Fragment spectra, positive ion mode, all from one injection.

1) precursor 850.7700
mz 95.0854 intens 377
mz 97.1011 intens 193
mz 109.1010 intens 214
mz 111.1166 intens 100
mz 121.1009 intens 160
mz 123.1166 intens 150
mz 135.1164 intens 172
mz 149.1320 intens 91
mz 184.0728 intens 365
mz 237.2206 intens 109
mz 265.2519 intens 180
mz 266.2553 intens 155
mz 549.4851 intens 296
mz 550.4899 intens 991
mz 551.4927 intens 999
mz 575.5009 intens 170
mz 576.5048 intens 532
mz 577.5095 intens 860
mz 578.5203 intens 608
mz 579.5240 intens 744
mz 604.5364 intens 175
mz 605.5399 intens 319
Small ions: 149.1320 C11H17+, 135.1164 C10H15+, 123.1166 C9H15+, 121.1009 C9H13+, 111.1166 C8H15+, 109.1010 C8H13+, 97.1011 C7H13+, 95.0854 C7H11+. No confident formula. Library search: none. It comes off at 70.3 min.

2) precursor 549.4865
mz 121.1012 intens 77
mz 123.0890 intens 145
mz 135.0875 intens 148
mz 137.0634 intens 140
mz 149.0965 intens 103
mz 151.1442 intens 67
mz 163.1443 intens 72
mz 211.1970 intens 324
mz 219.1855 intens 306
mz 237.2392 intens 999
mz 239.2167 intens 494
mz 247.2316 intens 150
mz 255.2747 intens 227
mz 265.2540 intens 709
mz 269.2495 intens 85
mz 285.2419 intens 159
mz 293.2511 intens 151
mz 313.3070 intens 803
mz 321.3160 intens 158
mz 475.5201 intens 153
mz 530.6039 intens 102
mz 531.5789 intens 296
Tentative composition C35H65O4+. It comes off at 70.4 min.

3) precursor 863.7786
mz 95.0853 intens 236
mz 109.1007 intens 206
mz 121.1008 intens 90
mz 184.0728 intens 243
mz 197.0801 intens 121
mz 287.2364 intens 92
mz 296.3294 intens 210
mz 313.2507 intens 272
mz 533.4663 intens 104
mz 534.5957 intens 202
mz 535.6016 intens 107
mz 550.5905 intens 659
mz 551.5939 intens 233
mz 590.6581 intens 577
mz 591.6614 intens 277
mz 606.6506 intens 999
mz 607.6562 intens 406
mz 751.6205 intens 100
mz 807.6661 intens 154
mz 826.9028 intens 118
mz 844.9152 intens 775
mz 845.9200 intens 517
Small ions: 121.1008 C9H13+, 109.1007 C8H13+, 95.0853 C7H11+. No confident formula. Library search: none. It comes off at 70.4 min.

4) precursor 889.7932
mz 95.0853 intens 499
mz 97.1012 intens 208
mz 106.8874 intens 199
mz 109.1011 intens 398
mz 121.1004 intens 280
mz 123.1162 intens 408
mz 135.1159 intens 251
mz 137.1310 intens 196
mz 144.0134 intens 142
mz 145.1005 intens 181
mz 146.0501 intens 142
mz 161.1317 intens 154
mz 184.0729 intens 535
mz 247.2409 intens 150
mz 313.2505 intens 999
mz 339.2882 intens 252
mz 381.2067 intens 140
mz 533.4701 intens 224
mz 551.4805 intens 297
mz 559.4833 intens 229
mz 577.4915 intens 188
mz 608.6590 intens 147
Small ions: 109.1011 C8H13+, 97.1012 C7H13+, 95.0853 C7H11+. No confident formula. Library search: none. It comes off at 70.5 min.

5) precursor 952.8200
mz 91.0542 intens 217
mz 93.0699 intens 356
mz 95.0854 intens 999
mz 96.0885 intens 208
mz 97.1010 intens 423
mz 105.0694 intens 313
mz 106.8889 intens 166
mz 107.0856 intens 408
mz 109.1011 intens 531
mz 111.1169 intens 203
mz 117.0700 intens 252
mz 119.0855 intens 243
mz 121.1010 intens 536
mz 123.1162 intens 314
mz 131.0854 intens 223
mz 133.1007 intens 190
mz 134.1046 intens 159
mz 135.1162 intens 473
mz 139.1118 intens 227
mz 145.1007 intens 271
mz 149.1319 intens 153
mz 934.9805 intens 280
Tentative composition C61H108NO6+. It comes off at 70.5 min.

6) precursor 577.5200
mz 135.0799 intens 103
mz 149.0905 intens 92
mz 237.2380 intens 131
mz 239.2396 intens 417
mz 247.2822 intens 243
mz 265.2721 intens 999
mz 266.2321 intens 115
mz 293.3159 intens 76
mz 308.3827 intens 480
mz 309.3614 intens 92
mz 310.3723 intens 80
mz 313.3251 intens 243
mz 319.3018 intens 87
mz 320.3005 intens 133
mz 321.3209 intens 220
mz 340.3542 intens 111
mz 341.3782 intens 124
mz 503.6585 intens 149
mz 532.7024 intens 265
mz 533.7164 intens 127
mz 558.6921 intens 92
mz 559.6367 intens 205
Composition C37H69O4+; not identified further. A better scan would help confirm this. It comes off at 70.5 min.

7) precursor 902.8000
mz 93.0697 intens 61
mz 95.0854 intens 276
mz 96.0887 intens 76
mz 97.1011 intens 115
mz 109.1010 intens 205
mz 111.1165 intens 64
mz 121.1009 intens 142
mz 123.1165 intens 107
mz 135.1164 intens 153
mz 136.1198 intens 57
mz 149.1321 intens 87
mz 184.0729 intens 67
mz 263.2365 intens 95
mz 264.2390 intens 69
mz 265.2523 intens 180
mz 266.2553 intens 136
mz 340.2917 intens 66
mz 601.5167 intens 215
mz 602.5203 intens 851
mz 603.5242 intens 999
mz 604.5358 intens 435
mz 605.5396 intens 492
Small ions: 149.1321 C11H17+, 135.1164 C10H15+, 123.1165 C9H15+, 121.1009 C9H13+, 111.1165 C8H15+, 109.1010 C8H13+, 97.1011 C7H13+, 95.0854 C7H11+, 93.0697 C7H9+. No confident formula. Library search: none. It comes off at 70.5 min.

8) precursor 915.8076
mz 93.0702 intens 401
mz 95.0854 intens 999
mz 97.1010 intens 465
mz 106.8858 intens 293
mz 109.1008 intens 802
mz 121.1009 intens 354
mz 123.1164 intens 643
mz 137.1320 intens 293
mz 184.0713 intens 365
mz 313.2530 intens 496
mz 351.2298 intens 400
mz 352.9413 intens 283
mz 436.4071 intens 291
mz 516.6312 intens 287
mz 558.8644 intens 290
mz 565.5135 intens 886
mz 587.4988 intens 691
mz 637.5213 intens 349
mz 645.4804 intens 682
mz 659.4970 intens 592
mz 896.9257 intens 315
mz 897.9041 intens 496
Small ions: 137.1320 C10H17+, 123.1164 C9H15+, 121.1009 C9H13+, 109.1008 C8H13+, 97.1010 C7H13+, 95.0854 C7H11+, 93.0702 C7H9+. No confident formula. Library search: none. It comes off at 70.5 min.

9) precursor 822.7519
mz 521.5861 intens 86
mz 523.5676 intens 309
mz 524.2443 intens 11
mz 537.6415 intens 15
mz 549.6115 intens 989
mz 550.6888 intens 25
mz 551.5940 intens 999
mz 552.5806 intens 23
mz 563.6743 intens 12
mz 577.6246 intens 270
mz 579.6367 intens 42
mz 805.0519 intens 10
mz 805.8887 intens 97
Tentative composition C51H100NO6+. A better scan would help confirm this. It comes off at 70.6 min.
Assigned peaks: 577.6246 C40H81O+

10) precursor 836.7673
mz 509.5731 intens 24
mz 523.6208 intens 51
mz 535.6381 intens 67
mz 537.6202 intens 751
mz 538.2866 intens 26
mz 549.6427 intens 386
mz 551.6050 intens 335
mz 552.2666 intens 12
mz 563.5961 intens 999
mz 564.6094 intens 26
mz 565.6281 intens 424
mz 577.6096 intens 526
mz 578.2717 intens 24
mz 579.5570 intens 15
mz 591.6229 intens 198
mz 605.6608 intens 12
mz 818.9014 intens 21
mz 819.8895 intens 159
Composition C52H102NO6+; not identified further. Class: Glycerolipids. A better scan would help confirm this. It comes off at 70.6 min.
Assigned peaks: 565.6281 C39H81O+

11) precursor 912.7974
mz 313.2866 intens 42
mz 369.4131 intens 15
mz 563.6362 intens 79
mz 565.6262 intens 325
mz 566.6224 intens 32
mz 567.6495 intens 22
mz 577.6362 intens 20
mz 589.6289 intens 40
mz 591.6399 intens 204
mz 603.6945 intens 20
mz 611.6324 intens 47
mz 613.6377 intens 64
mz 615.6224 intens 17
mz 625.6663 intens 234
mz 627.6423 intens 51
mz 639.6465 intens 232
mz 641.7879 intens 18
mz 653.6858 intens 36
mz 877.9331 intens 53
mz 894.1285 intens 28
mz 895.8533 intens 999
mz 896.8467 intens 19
Tentative composition C58H106NO6+. Some main peaks are unassigned, so the spectrum may be mixed. It comes off at 70.6 min.

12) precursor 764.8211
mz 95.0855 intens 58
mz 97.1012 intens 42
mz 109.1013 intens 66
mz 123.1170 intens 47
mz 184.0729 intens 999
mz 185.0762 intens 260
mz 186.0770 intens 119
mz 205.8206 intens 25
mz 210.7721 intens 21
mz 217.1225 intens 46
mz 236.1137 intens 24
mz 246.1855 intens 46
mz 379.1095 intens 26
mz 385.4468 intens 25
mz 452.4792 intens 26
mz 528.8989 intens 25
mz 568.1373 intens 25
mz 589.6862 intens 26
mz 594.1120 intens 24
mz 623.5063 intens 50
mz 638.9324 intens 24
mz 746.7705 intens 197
Small ions: 109.1013 C8H13+, 95.0855 C7H11+. No confident formula. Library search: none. It comes off at 70.7 min.

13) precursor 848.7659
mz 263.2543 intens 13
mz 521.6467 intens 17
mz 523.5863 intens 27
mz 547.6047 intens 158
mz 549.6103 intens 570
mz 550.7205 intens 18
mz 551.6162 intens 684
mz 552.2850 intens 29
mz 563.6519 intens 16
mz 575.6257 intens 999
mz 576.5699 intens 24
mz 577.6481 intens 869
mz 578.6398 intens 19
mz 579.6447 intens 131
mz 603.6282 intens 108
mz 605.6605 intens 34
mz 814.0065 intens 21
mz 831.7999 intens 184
Composition C53H102NO6+; not identified further. Class: Glycerolipids. A better scan would help confirm this. It comes off at 70.8 min.
Assigned peaks: 551.6162 C38H79O+ | 579.6447 C40H83O+

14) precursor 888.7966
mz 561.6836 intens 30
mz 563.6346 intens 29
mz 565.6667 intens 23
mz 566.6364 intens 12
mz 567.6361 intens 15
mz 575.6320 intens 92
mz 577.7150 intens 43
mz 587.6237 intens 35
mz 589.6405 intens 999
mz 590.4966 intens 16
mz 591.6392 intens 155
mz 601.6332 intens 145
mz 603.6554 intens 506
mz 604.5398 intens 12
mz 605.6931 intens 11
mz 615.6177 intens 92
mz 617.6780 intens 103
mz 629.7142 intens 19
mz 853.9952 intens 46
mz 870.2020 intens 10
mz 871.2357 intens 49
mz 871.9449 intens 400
Tentative composition C56H106NO6+. It comes off at 70.8 min.

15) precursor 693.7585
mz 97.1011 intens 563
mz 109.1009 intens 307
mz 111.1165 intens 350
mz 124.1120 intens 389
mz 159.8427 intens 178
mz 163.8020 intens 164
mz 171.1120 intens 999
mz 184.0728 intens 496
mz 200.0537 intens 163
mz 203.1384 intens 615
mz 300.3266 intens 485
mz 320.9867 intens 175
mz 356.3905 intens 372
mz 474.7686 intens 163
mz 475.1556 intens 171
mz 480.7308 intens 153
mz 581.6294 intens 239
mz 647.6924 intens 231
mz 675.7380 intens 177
Small ions: 124.1120 C8H14N+, 111.1165 C8H15+, 109.1009 C8H13+, 97.1011 C7H13+. No confident formula. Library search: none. It comes off at 70.8 min.

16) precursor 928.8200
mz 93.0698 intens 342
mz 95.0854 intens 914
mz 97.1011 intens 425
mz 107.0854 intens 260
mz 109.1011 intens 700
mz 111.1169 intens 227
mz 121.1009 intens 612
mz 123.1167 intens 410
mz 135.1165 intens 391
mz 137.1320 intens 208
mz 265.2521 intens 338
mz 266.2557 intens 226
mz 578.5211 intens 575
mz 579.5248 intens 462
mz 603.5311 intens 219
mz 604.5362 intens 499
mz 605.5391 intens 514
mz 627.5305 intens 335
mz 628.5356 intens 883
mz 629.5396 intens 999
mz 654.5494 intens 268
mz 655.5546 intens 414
Small ions: 137.1320 C10H17+, 135.1165 C10H15+, 123.1167 C9H15+, 121.1009 C9H13+, 111.1169 C8H15+, 109.1011 C8H13+, 107.0854 C8H11+, 97.1011 C7H13+, 95.0854 C7H11+, 93.0698 C7H9+. No confident formula. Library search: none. It comes off at 70.8 min.

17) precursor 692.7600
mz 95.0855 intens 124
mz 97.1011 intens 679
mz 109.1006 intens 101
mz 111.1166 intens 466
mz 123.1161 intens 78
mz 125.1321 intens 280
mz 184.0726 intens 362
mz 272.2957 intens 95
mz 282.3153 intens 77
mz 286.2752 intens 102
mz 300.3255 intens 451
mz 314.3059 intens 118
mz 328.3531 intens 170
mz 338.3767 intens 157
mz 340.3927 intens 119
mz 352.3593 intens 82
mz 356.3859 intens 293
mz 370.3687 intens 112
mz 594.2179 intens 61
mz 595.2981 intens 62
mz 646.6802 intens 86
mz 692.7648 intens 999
Reads as inorganic or metal-containing ion. A better scan would help confirm this. It comes off at 70.9 min.

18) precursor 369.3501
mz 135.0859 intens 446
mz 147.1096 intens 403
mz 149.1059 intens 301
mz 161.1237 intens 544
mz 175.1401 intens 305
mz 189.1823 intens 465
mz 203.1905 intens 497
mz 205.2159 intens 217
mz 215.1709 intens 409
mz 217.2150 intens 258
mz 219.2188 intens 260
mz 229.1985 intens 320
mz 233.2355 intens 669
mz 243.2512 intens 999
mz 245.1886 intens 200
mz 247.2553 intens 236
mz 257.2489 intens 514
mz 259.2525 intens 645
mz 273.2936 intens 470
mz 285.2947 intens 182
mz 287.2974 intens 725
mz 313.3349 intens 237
Composition C27H45+; not identified further. A better scan would help confirm this. Some main peaks are unassigned, so the spectrum may be mixed. It comes off at 70.9 min.

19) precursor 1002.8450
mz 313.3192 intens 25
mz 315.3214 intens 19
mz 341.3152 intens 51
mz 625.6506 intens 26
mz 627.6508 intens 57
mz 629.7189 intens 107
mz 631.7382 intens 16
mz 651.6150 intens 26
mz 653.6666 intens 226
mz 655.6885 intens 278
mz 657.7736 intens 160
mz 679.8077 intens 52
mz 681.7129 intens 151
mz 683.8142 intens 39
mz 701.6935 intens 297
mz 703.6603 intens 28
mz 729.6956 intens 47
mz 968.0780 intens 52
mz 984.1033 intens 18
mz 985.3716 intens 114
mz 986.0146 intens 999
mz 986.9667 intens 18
Tentative composition C65H112NO6+. It comes off at 70.9 min.

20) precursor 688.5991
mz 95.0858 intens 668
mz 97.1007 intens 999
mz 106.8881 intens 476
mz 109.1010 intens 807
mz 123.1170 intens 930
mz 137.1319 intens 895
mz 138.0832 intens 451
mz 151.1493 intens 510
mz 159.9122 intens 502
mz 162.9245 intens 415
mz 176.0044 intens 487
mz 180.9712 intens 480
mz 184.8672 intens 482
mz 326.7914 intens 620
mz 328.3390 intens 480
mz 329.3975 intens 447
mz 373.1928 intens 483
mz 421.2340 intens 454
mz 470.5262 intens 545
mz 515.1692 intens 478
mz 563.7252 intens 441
Tentative composition C47H78NO2+. A better scan would help confirm this. It comes off at 71.0 min.

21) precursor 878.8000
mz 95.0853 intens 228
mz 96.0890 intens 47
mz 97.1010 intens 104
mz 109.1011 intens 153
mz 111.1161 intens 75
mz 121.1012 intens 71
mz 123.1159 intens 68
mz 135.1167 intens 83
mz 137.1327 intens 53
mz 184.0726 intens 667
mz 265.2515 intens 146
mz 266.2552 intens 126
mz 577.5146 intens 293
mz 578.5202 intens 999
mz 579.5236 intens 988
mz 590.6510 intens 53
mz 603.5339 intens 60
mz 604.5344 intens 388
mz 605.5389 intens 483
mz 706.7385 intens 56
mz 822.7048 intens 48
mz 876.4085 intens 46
Small ions: 137.1327 C10H17+, 135.1167 C10H15+, 121.1012 C9H13+, 111.1161 C8H15+, 109.1011 C8H13+, 97.1010 C7H13+, 95.0853 C7H11+. No confident formula. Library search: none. It comes off at 71.0 min.

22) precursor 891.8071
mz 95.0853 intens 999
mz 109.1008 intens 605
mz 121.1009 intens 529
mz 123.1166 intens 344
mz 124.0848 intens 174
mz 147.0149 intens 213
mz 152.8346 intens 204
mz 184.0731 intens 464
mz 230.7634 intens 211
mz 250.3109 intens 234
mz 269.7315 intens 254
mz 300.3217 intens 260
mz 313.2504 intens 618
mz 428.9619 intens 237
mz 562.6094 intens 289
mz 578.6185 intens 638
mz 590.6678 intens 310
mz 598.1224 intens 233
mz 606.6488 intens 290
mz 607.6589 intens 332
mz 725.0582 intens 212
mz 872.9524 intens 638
Small ions: 123.1166 C9H15+, 121.1009 C9H13+, 109.1008 C8H13+, 95.0853 C7H11+. No confident formula. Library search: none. It comes off at 71.1 min.

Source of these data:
Species: Homo sapiens
Instrument: LTQ Orbitrap Velos
Time: 48 h
Method: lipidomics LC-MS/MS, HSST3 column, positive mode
Material: primary lung fibroblasts
Treatment: icMERS-CoV infection
Data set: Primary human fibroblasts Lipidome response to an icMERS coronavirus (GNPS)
